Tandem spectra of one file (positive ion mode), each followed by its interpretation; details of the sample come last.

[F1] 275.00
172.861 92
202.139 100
Reads as inorganic or metal-containing ion. A better scan would help confirm this. Retention 505 s.

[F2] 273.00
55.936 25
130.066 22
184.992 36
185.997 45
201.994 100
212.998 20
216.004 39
Reads as inorganic or metal-containing ion. A better scan would help confirm this. Retention 505 s.

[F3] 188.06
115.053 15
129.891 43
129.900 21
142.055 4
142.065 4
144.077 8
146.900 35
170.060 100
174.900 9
Reads as inorganic or metal-containing ion. A better scan would help confirm this. Retention 505 s.

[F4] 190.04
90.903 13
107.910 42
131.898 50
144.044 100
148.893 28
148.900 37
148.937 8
Reads as inorganic or metal-containing ion. A better scan would help confirm this. Retention 506 s.

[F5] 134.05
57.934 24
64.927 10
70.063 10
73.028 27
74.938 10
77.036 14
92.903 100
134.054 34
Reads as inorganic or metal-containing ion. A better scan would help confirm this. Retention 506 s.

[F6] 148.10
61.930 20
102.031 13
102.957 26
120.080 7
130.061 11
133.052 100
Reads as inorganic or metal-containing ion. A better scan would help confirm this. Retention 506 s.

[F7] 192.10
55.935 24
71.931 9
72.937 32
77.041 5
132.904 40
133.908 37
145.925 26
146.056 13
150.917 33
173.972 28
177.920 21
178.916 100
Reads as inorganic or metal-containing ion. Retention 506 s.

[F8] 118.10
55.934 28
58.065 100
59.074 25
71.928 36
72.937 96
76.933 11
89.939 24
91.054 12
Unassigned. Retention 506 s.

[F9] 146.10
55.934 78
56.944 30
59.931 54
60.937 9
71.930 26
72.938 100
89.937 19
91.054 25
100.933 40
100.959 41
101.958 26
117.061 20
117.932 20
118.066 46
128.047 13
Reads as inorganic or metal-containing ion. A better scan would help confirm this. Retention 506 s.

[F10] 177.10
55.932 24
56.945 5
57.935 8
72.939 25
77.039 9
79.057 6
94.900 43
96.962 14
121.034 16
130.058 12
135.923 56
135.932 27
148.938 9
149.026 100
Reads as inorganic or metal-containing ion. A better scan would help confirm this. Retention 506 s.

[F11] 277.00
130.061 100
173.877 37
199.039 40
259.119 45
Reads as inorganic or metal-containing ion. A better scan would help confirm this. Retention 507 s.

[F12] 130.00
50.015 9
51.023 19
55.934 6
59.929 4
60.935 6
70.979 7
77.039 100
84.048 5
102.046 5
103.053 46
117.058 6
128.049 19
Reads as inorganic or metal-containing ion. A better scan would help confirm this. Retention 507 s.

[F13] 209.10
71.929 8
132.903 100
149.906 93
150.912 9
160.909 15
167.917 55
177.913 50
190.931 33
Reads as inorganic or metal-containing ion. Retention 507 s.

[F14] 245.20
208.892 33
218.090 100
Reads as inorganic or metal-containing ion. A better scan would help confirm this. Retention 507 s.

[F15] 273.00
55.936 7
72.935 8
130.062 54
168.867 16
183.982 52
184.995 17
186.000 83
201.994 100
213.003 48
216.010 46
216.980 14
Reads as inorganic or metal-containing ion. A better scan would help confirm this. Retention 508 s.

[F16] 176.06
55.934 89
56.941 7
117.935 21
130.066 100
Reads as inorganic or metal-containing ion. A better scan would help confirm this. Retention 508 s.

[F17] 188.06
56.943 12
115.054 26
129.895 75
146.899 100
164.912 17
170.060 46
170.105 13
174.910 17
Reads as inorganic or metal-containing ion. A better scan would help confirm this. Retention 508 s.

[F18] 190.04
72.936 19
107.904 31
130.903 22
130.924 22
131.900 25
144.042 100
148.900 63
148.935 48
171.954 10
Reads as inorganic or metal-containing ion. Retention 508 s.

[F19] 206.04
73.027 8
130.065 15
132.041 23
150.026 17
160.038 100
Not annotated. Retention 508 s.

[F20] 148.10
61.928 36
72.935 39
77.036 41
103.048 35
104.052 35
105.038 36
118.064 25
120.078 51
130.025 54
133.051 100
Reads as inorganic or metal-containing ion. A better scan would help confirm this. Retention 508 s.

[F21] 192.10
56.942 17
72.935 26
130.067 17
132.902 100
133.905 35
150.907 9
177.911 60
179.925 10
Reads as inorganic or metal-containing ion. A better scan would help confirm this. Retention 509 s.

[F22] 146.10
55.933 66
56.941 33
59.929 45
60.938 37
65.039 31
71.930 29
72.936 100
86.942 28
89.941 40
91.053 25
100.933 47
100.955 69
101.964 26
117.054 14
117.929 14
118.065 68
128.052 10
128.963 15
Reads as inorganic or metal-containing ion. A better scan would help confirm this. Retention 509 s.

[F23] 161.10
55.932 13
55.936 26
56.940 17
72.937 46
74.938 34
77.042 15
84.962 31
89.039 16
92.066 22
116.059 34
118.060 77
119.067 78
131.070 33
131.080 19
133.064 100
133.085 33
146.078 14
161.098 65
Reads as inorganic or metal-containing ion. A better scan would help confirm this. Retention 509 s.

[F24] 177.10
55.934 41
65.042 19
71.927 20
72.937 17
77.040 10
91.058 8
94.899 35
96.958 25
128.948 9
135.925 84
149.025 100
Reads as inorganic or metal-containing ion. A better scan would help confirm this. Retention 509 s.

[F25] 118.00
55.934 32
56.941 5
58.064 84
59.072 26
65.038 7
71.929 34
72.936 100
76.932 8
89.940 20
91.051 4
Reads as inorganic or metal-containing ion. Retention 509 s.

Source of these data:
Instrument: ABI Sciex 5600 TripleTOF
Preparation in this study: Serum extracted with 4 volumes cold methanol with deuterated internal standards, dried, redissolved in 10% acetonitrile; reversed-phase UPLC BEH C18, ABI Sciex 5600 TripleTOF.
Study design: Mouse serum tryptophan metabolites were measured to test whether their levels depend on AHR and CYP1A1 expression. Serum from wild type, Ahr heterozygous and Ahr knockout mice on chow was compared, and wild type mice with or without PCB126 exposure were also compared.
Run type: standard
This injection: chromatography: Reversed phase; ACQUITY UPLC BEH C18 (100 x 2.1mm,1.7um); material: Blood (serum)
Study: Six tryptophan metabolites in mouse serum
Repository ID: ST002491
